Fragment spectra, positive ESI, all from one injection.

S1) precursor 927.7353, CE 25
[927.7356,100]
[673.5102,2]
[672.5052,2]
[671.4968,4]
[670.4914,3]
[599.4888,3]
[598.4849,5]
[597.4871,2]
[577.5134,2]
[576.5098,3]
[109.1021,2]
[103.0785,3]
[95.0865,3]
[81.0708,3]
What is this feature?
Tentative composition C59H98NaO6+. The selected precursor is its M+2 isotope peak. The spectrum may be mixed. Observed at 16.2 min.

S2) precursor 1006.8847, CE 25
[226.8857,1]
[102.1286,100] <C6H16N+>
[88.1129,2]
What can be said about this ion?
Tentative composition C65H116NO6+. This scan alone may not settle the call. (p = 0.78). Observed at 16.4 min.

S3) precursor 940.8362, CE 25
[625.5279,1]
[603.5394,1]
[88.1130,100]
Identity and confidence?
Tentative composition C60H110NO6+. (p = 0.74). Observed at 16.3 min.

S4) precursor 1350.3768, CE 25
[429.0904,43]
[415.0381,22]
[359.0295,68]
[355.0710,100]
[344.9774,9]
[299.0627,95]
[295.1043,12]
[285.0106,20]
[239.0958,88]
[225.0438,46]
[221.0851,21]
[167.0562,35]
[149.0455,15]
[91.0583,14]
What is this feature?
Likely siloxane background ion. (p = 0.95). Observed at 16.4 min.

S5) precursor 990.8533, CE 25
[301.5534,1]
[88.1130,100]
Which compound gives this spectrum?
Tentative composition C64H112NO6+. Likely class: Glycerolipids. This scan alone may not settle the call. (p = 0.82). Observed at 16.2 min.

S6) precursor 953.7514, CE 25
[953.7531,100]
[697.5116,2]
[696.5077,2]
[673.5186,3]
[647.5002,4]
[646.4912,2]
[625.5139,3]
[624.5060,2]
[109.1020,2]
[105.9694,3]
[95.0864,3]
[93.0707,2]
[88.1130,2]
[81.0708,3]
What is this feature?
Tentative composition C61H100NaO6+. The selected precursor is its M+2 isotope peak. The spectrum may be mixed. Observed at 16.3 min.

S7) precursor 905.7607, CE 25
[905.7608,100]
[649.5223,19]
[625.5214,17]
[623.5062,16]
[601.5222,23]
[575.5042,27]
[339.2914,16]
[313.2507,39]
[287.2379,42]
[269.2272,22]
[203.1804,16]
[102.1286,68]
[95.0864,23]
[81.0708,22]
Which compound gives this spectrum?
Fragments with one fitting formula: 102.1286 C6H16N+, 95.0864 C7H11+, 81.0708 C6H9+. No formula scored well. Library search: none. Observed at 16.4 min.

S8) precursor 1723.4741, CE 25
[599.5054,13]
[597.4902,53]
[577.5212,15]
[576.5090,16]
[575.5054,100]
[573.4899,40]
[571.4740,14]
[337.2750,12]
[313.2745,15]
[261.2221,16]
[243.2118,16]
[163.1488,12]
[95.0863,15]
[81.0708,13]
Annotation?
The ion is C110H196NO12+. Another ion of the same compound would help confirm this. Much of the strong signal is not assigned to this ion. Observed at 16.3 min.

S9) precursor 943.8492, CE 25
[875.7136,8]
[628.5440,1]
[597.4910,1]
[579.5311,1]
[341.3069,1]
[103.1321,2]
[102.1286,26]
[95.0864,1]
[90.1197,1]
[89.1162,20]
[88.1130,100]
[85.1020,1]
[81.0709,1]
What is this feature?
Fragments with one fitting formula: 102.1286 C6H16N+, 88.1130 C5H14N+. No formula scored well. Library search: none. Observed at 16.3 min.

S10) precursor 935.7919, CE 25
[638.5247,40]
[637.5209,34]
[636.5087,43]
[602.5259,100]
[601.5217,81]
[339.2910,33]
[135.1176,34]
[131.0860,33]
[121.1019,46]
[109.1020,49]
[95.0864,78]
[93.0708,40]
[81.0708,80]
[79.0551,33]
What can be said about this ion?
Tentative composition C60H104NO6+. The selected precursor is its M+1 isotope peak. (p = 0.84). Observed at 16.2 min.

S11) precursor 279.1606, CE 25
[261.2216,3]
[243.2102,2]
[219.0574,3]
[167.0352,2]
[149.0240,100] <C8H5O3+>
[147.1175,2]
[135.1174,3]
[123.1176,3]
[121.1019,3]
[109.1019,4]
[107.0860,2]
[95.0865,5] <C7H11+>
[93.0707,2]
[81.0708,6] <C6H9+>
Annotation?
C16H23O4+; most likely C16H22O4 as [M+H]+. No structure assigned. Likely class: Benzene and substituted derivatives. (p = 0.97). Observed at 16.3 min.
Candidates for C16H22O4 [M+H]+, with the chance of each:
Dibutyl phthalate, CCCCOC(=O)c1ccccc1C(=O)OCCCC, p=0.30
Diisobutyl phthalate, CC(C)COC(=O)c1ccccc1C(=O)OCC(C)C, p=0.07
MEHP, CCCCC(CC)COC(=O)c1ccccc1C(=O)O, p=0.05
not listed, p=0.58

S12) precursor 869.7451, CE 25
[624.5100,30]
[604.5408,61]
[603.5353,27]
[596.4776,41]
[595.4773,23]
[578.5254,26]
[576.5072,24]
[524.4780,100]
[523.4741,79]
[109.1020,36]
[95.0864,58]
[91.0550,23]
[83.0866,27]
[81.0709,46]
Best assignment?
Tentative composition C55H98NO6+. Likely class: Glycerolipids. The selected precursor is its M+1 isotope peak. (p = 0.87). Observed at 16.2 min.

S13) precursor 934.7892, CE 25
[649.5215,20] <C41H70NaO4+>
[647.5049,8] <C41H68NaO4+>
[637.5213,9] <C40H70NaO4+>
[635.5068,16] <C40H68NaO4+>
[589.5214,100] <C36H70NaO4+>
[587.5051,14] <C36H68NaO4+>
[135.1175,12] <C10H15+>
[121.1019,14]
[109.1020,13] <C8H13+>
[97.1021,9] <C7H13+>
[95.0864,23] <C7H11+>
[93.0709,9] <C7H9+>
[83.0864,10] <C6H11+>
[81.0708,20] <C6H9+>
Identity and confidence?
Tentative composition C58H105NNaO6+. Another ion of the same compound would help confirm this. (p = 0.86). Observed at 16.4 min.

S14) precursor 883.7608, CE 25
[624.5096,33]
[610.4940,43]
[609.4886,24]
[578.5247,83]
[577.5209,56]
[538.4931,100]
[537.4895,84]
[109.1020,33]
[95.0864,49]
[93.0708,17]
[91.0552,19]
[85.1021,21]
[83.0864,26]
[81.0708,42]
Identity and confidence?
The ion is C56H100NO6+. The selected precursor is its M+1 isotope peak. Observed at 16.4 min.

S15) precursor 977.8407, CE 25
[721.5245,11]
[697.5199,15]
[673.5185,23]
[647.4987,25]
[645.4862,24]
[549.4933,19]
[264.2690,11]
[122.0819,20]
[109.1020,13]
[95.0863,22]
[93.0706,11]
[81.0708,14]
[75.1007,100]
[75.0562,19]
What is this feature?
Tentative composition C63H110NO6+. The selected precursor is its M+1 isotope peak. Observed at 16.2 min.

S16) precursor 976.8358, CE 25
[720.5116,12]
[647.5059,12]
[646.4959,20]
[264.2701,16] <C18H34N+>
[133.1021,15] <C10H13+>
[122.0819,100]
[109.1016,15] <C8H13+>
[105.0707,14] <C8H9+>
[104.0715,15]
[102.1286,22]
[95.0862,25] <C7H11+>
[91.0550,14] <C7H7+>
[81.0708,27] <C6H9+>
[79.0553,13] <C6H7+>
Best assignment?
Tentative composition C63H110NO6+. Likely class: Glycerolipids. (p = 0.76). Observed at 16.2 min.

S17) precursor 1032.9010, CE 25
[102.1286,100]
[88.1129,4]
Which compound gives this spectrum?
Tentative composition C67H118NO6+. Likely class: Glycerolipids. (p = 0.81). Observed at 16.4 min.

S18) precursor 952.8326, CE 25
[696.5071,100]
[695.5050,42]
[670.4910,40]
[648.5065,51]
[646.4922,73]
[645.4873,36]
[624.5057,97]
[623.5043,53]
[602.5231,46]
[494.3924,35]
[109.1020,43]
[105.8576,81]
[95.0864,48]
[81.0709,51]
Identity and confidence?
Tentative composition C61H108NO6+. The selected precursor is its M+2 isotope peak. The spectrum may be mixed. Observed at 16.3 min.

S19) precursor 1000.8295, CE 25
[678.5543,15]
[133.1016,15] <C10H13+>
[131.0864,21] <C10H11+>
[122.0819,100] <C4H12NO3+>
[121.1018,18]
[119.0863,22] <C9H11+>
[109.1020,18] <C8H13+>
[105.0707,18] <C8H9+>
[104.0714,17] <C4H10NO2+>
[95.0863,30] <C7H11+>
[93.0708,22] <C7H9+>
[91.0551,24] <C7H7+>
[81.0708,30] <C6H9+>
[79.0551,19] <C6H7+>
Annotation?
Tentative composition C63H111NNaO6+. Another ion of the same compound would help confirm this. (p = 0.53). Observed at 16.3 min.

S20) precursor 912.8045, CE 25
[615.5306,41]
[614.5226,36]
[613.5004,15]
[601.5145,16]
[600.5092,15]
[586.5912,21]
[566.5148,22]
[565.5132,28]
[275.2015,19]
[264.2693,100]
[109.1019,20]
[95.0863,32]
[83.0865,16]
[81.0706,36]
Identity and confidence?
The ion is C58H106NO6+. Observed at 16.4 min.

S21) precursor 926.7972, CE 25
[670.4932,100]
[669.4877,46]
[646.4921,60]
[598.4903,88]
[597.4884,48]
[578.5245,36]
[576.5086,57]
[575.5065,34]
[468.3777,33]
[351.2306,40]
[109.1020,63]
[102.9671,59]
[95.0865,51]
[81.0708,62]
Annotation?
Fragments with one fitting formula: 109.1020 C8H13+, 95.0865 C7H11+, 81.0708 C6H9+. No formula scored well. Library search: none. The spectrum may be mixed. Observed at 16.2 min.

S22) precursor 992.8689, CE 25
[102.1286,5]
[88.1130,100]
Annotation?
Tentative composition C64H114NO6+. (p = 0.61). Observed at 16.4 min.

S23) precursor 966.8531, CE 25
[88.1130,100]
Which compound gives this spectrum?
Tentative composition C62H112NO6+. This scan alone may not settle the call. (p = 0.80). Observed at 16.3 min.

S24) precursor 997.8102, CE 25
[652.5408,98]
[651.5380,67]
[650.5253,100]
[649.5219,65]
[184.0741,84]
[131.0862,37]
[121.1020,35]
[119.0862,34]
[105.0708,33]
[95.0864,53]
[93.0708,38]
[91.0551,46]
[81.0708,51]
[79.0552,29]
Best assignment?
Fragments with one fitting formula: 131.0862 C10H11+, 119.0862 C9H11+, 105.0708 C8H9+, 95.0864 C7H11+, 93.0708 C7H9+, 91.0551 C7H7+, 81.0708 C6H9+, 79.0552 C6H7+. No formula scored well. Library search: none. Observed at 16.2 min.

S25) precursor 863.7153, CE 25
[863.7126,100] <C54H96NaO6+ (precursor)>
[621.4878,4]
[609.4876,2]
[607.4719,1]
[599.5064,2]
[595.4714,2]
[583.4722,7] <C36H64NaO4+>
[575.5040,2] <C35H68NaO4+>
[561.4898,5] <C34H66NaO4+>
[264.2697,4]
[215.9168,1]
[95.9652,3]
[95.0864,2] <C7H11+>
[81.0708,2] <C6H9+>
Best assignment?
Tentative composition C54H96NaO6+. Observed at 16.3 min.

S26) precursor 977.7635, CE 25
[977.7602,100] <C63H102NaO6+ (precursor)>
[695.5054,6] <C45H68NaO4+>
[673.5207,2] <C43H70NaO4+>
[671.5043,6] <C43H68NaO4+>
[649.5208,10] <C41H70NaO4+>
[648.6346,2]
[627.5367,3] <C39H72NaO4+>
[351.2305,3]
[122.0820,2]
[121.1018,2]
[109.1020,1] <C8H13+>
[95.0866,2] <C7H11+>
[93.0708,2] <C7H9+>
[81.0710,3] <C6H9+>
Identity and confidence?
Tentative composition C63H102NaO6+. Observed at 16.3 min.

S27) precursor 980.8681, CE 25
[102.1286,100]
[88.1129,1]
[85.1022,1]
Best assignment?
Tentative composition C63H114NO6+. (p = 0.81). Observed at 16.3 min.

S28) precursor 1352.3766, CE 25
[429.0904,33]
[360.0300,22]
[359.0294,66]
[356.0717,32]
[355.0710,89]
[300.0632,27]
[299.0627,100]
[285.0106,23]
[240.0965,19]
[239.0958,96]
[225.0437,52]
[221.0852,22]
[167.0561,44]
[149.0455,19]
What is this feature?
Likely siloxane background ion. (p = 0.95). Observed at 16.4 min.

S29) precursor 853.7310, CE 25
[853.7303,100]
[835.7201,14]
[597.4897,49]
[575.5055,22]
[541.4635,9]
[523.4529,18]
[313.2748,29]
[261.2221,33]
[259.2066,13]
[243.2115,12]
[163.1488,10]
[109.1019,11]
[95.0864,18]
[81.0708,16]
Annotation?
The ion is C55H97O6+. Observed at 16.3 min.

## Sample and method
Acquired on: Thermo Q Exactive Plus Orbitrap
Method: positive mode, reversed phase C18
Run type: pooled QC
Run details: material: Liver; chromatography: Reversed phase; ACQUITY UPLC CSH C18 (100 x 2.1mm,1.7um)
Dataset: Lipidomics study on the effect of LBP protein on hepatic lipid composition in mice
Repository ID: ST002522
